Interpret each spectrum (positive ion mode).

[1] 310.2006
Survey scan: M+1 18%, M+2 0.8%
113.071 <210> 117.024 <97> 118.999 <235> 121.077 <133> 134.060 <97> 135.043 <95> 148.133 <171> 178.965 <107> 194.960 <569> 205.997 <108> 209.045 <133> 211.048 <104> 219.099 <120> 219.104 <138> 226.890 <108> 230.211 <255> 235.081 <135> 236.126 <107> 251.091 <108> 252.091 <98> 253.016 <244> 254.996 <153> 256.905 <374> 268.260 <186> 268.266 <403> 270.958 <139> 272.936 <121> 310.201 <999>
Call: Best ion formula, uncertain: C17H28NO4+. Much of the strong signal is not assigned to this ion. It comes off at 12.8 min. CE 15.

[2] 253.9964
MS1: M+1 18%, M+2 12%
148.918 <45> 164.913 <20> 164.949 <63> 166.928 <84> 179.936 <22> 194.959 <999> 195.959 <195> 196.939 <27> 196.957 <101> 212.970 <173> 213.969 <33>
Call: Reads as inorganic or metal-containing ion. It comes off at 13.2 min. CE 15.

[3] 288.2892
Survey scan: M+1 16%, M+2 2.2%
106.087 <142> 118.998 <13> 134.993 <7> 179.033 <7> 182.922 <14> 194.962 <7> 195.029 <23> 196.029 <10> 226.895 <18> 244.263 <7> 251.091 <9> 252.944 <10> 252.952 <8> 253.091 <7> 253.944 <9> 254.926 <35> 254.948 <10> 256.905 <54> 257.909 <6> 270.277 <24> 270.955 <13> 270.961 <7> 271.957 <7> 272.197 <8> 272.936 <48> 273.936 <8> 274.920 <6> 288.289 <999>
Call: Best ion formula, uncertain: C17H38NO2+. It comes off at 13.2 min. CE 15.

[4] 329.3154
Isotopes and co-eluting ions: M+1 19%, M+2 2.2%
192.980 <25> 194.960 <31> 240.269 <42>[C16H34N+ loss of C3H7NO2] 268.263 <999>[C17H34NO+ loss of C2H7NO] 269.266 <193>
Call: [M+H]+ of C19H40N2O2; a weak lead is N,N-dimethyl-3-(tetradecanoylamino)propan-1-amine oxide, CCCCCCCCCCCCCC(=O)NCCC[N+](C)(C)[O-] or something close to it. It comes off at 13.5 min. CE 15.
Structure candidates for C19H40N2O2 [M+H]+, most likely first: 0.48 N,N-dimethyl-3-(tetradecanoylamino)propan-1-amine oxide, CCCCCCCCCCCCCC(=O)NCCC[N+](C)(C)[O-]; 0.52 something else

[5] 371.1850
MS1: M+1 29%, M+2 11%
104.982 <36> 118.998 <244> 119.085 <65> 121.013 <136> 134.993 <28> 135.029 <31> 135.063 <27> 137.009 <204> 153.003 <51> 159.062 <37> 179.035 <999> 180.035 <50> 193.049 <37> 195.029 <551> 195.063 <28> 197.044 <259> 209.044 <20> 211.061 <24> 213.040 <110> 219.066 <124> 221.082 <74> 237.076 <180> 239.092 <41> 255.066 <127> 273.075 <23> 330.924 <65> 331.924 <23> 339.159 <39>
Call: Candidate ion formulas, none certain: C22H27O5+, score 0.59. Assuming C22H27O5+: fragments: 255.066 C15H11O4+, 239.092 C12H15O5+, 237.076 C12H13O5+, 221.082 C12H13O4+, 219.066 C12H11O4+, 197.044 C9H9O5+, 195.029 C9H7O5+, 179.035 C9H7O4+, 121.013 C3H5O5+, 119.085 C9H11+, 118.998 C3H3O5+. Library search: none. It comes off at 13.8 min. CE 15.

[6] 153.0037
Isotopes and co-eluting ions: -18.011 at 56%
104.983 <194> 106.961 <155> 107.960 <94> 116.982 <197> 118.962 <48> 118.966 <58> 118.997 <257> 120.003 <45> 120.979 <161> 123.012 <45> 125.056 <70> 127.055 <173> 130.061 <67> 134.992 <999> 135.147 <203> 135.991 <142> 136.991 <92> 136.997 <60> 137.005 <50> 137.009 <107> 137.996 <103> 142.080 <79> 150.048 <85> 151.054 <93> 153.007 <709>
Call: Precursor loses CH4O to 120.979. Candidate ion formulas, none certain: C4H9O2S2+, score 0.11. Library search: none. It comes off at 13.7 min. CE 15.

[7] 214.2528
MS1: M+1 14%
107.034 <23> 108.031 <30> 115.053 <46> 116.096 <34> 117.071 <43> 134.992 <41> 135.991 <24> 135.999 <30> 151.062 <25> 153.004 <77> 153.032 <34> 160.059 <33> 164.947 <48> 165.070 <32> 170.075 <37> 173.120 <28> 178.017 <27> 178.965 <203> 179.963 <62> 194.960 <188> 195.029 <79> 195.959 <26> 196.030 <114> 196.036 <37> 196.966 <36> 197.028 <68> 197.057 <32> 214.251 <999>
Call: No confident formula. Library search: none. It comes off at 13.2 min. CE 15.

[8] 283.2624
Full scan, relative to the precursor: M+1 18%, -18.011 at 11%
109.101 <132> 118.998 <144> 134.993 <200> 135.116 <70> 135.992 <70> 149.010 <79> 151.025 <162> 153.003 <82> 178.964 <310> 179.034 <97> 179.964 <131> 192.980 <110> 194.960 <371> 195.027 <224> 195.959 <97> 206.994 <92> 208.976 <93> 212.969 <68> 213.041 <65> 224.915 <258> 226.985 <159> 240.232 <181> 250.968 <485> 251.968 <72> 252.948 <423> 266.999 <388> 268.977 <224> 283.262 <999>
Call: Best ion formula, uncertain: C18H35O2+. Much of the strong signal is not assigned to this ion. It comes off at 13.1 min. CE 15.

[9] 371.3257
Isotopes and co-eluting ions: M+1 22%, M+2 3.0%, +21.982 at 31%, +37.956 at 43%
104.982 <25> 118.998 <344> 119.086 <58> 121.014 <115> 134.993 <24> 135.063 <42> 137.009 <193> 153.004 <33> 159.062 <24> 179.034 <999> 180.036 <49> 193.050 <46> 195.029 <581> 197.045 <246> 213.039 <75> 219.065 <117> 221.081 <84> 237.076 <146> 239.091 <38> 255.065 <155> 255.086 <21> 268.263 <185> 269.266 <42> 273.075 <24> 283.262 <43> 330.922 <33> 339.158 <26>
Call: Best ion formula, uncertain: C21H43N2O3+. Much of the strong signal is not assigned to this ion. It comes off at 13.3 min. CE 15.

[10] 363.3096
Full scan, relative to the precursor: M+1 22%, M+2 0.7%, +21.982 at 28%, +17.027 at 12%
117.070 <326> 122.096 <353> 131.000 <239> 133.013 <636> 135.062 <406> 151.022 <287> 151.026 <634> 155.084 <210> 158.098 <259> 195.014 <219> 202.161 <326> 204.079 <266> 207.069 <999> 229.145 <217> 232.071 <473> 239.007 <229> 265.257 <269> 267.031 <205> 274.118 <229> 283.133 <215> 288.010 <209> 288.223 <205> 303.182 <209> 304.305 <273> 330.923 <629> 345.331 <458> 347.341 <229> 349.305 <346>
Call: No confident formula. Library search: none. It comes off at 13.8 min. CE 15.

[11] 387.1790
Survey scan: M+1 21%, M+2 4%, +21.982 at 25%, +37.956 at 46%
105.020 <79> 105.070 <423>[C8H9+] 118.998 <134>[C3H3O5+] 121.014 <92>[C3H5O5+] 122.097 <50> 135.029 <178>[C4H7O5+] 135.061 <70> 137.009 <55>[C3H5O6+] 151.025 <62>[C4H7O6+] 179.035 <999>[C9H7O4+] 180.036 <223> 181.032 <67> 181.050 <143>[C9H9O4+] 195.029 <341>[C9H7O5+] 196.035 <40> 197.046 <97>[C9H9O5+] 209.045 <96>[C10H9O5+] 211.062 <131>[C10H11O5+] 219.065 <127>[C12H11O4+] 221.080 <89>[C12H13O4+] 237.078 <77>[C12H13O5+] 251.091 <290>[C13H15O5+] 252.099 <52> 253.108 <60>[C13H17O5+] 255.067 <155>[C15H11O4+] 256.068 <46> 339.157 <52> 370.312 <41>
Call: Best ion formula, uncertain: C22H27O6+. It comes off at 13.0 min. CE 15.

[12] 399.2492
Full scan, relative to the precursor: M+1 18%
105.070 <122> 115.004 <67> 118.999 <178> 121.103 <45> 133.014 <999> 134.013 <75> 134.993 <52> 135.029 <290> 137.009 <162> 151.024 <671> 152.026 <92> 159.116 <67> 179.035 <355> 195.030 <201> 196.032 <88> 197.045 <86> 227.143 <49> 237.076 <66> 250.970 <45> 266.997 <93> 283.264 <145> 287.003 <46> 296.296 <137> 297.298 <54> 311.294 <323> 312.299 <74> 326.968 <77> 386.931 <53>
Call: Candidate ion formulas, none certain: C18H40O7P+, score 0.47. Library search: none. It comes off at 13.8 min. CE 15.

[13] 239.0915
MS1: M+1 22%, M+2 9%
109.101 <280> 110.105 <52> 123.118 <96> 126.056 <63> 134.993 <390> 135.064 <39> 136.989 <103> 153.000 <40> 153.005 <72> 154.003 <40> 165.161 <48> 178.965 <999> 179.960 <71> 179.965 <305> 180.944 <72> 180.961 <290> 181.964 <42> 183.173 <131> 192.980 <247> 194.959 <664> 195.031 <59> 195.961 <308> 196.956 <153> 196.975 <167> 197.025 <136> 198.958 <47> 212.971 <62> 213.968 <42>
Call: No confident formula. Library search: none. It comes off at 12.9 min. CE 15.

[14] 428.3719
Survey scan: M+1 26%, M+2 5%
193.017 <109> 193.054 <28> 209.012 <25> 253.015 <28> 269.047 <28> 309.278 <999>[C20H37O2+] 310.281 <228> 311.288 <62> 311.296 <22> 324.325 <72>[C21H42NO+] 325.327 <32> 428.372 <208>[C25H50NO4+ precursor]
Call: [M]+ of C25H50NO4; a weak lead is CCCCCCCCC=CCCCCCCCC(=O)OCC[N+](C)(CCO)CCO or something close to it. It comes off at 13.4 min. CE 15.
Structure candidates for C25H50NO4 [M]+, most likely first: 0.58 CCCCCCCCC=CCCCCCCCC(=O)OCC[N+](C)(CCO)CCO; 0.42 something else

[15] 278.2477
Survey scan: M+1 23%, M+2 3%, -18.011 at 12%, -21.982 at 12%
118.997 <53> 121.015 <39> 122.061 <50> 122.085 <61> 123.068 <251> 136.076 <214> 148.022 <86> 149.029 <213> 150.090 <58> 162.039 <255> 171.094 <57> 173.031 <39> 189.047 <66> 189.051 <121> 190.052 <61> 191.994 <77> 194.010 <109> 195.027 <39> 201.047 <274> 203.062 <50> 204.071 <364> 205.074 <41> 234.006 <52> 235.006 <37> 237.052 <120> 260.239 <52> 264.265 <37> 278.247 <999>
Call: Precursor loses H2O to 260.239. No confident formula. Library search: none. It comes off at 12.7 min. CE 15.

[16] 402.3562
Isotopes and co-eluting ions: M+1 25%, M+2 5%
283.263 <999>[C18H35O2+] 284.266 <218> 285.270 <29> 402.357 <96>[C23H48NO4+ precursor]
Call: [M]+ of C23H48NO4; a weak lead is 2-hexadecanoyloxyethyl-bis(2-hydroxyethyl)-methylazanium, CCCCCCCCCCCCCCCC(=O)OCC[N+](C)(CCO)CCO or something close to it. It comes off at 13.0 min. CE 15.
Structure candidates, most likely first: 0.41 2-hexadecanoyloxyethyl-bis(2-hydroxyethyl)-methylazanium, CCCCCCCCCCCCCCCC(=O)OCC[N+](C)(CCO)CCO as [M]+; 0.03 2-[2-[2-(methylamino)ethoxy]ethoxy]ethyl hexadecanoate, CCCCCCCCCCCCCCCC(=O)OCCOCCOCCNC as [M+H]+; 0.56 something else

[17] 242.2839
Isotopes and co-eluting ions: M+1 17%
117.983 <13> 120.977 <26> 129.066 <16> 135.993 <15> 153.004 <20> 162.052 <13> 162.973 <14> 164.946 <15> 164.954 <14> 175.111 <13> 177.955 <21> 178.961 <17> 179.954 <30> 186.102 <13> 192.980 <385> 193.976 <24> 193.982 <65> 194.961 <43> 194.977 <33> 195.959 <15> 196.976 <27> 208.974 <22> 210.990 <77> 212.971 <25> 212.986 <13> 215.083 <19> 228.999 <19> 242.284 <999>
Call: Best ion formula, uncertain: C16H36N+. It comes off at 13.5 min. CE 15.

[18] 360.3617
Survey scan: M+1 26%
119.086 <15> 133.014 <38> 151.027 <18> 207.032 <19> 268.299 <668>[C18H38N+ loss of C7H8] 269.303 <98> 328.960 <19> 330.919 <16> 345.327 <14> 360.361 <999>[C25H46N+ precursor]
Call: [M]+ of C25H46N; a weak lead is Cetalkonium, CCCCCCCCCCCCCCCC[N+](C)(C)Cc1ccccc1 or something close to it. It comes off at 13.9 min. CE 15.
Structure candidates for C25H46N [M]+, most likely first: 0.62 Cetalkonium, CCCCCCCCCCCCCCCC[N+](C)(C)Cc1ccccc1; 0.03 benzyl-diethyl-tetradecylazanium, CCCCCCCCCCCCCC[N+](CC)(CC)Cc1ccccc1; 0.35 something else

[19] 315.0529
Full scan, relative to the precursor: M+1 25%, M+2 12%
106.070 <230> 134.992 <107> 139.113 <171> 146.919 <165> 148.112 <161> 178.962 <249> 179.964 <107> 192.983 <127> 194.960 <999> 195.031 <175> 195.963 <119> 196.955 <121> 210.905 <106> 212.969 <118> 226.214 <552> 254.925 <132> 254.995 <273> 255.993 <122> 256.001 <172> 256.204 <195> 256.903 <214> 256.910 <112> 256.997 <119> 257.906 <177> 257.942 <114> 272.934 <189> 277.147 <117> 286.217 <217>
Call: Precursor loses C6H12O6 to 134.992. No confident formula. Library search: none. It comes off at 13.0 min. CE 15.

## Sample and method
MS platform: Waters SYNAPT G2-S
